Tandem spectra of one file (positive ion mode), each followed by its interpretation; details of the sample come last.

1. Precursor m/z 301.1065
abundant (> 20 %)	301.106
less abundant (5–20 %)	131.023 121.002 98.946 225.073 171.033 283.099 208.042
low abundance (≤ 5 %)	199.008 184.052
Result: No confident match or formula. Retention 1.3 min.

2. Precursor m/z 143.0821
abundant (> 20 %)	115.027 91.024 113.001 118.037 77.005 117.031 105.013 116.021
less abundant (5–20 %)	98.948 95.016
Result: Best ion formula, uncertain: C6H11N2O2+. Some main peaks are unassigned, so the spectrum may be mixed. Retention 1.1 min.

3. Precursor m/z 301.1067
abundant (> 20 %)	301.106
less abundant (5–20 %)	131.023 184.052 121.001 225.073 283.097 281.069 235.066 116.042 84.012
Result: Losses from the precursor: H2O to 283.097. Retention 1.3 min.

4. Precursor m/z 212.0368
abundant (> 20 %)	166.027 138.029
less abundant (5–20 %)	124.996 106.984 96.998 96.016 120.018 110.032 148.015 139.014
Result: Small ions: 138.029 C5H4N3O2+. Retention 1.8 min.

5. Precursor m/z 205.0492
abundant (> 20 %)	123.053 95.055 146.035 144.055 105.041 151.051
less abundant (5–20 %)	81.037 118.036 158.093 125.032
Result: Small ions: 144.055 C8H6N3+. Retention 1.5 min.

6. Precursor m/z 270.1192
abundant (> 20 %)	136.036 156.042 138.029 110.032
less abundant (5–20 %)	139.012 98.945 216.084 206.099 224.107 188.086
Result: Small ions: 138.029 C5H4N3O2+. Retention 1.5 min.

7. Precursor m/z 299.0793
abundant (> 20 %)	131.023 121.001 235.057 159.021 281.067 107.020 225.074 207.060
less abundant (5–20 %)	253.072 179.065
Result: Losses from the precursor: H2O to 281.067, CH2O2 to 253.072. Retention 1.9 min.

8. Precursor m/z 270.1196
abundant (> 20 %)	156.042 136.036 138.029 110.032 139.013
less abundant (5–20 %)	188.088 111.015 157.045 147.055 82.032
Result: Ranked ion formulas (unconfirmed): C10H16N5O4+, score 0.70. Top candidate: [M+H]+ of C10H15N5O4. Under C10H16N5O4+: peaks explained: 147.055 C8H7N2O+, 138.029 C5H4N3O2+. Retention 1.6 min.

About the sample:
Species: Chroogomphus tometosus
MS platform: impact HD
Study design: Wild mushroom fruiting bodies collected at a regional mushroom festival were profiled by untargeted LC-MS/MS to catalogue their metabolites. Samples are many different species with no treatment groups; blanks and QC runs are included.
Sample metadata: extract: methanol; setting: wild collected, mushroom festival, rural; material: mushroom fruiting body tissue
Data set: Mount Pisgah Mushrooms 2019 Samples
